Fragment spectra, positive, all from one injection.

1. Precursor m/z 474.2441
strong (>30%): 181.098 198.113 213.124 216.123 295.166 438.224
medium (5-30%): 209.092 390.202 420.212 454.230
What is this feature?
Mass differences fit 2 H2O to 438.224, 3 H2O to 420.212. Ranked ion formulas (unconfirmed): C21H36N3O9+ (74% of fragment height). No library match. Elutes at 121 s.

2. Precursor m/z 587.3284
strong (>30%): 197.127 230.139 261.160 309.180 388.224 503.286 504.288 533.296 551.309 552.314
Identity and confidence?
Mass differences fit 2 H2O to 551.309, 3 H2O to 533.296. No confident formula. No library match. Elutes at 170 s.

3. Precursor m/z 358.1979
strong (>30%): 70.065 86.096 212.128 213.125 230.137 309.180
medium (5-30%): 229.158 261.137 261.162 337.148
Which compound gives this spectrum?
Small ions: 86.096 C5H12N+, 70.065 C4H8N+. Commonly read as 86.096 (leucine or isoleucine immonium), 70.065 (proline immonium), though other structures fit. No confident formula. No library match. Elutes at 173 s.

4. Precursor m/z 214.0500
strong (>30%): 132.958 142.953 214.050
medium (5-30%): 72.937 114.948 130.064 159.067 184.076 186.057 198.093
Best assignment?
Ion formula probably C12H8NO3+. Elutes at 214 s.

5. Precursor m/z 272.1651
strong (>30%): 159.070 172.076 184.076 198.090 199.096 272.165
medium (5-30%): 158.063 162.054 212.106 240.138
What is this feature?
Mass differences fit CH4O to 240.138. No confident formula. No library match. Elutes at 337 s.

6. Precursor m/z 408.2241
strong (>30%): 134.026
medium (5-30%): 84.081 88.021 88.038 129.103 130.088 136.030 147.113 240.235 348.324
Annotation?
Small ions: 129.103 C6H13N2O+, 88.038 C3H6NO2+, 84.081 C5H10N+. Commonly read as 84.081 (lysine or pipecolate immonium), though other structures fit. No confident formula. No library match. Elutes at 395 s.

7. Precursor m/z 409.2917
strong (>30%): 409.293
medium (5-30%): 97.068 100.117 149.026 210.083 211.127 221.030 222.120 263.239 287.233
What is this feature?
Ion formula probably C22H42NaO5+. This scan alone may not settle the call. Elutes at 514 s.

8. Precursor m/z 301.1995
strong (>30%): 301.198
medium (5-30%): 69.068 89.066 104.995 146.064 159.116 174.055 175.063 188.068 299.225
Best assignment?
Small ions: 159.116 C12H15+. No confident formula. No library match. Elutes at 608 s.

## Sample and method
Species: Pseudomonas aeruginosa
MS platform: impact
Time: 72 h
Strain: PAO1
Medium: LB
Setting: static 24-well plate, 37 C
Study: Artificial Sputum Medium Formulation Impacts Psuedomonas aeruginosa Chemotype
Tags: artificial sputum medium, ASM, Biofilm
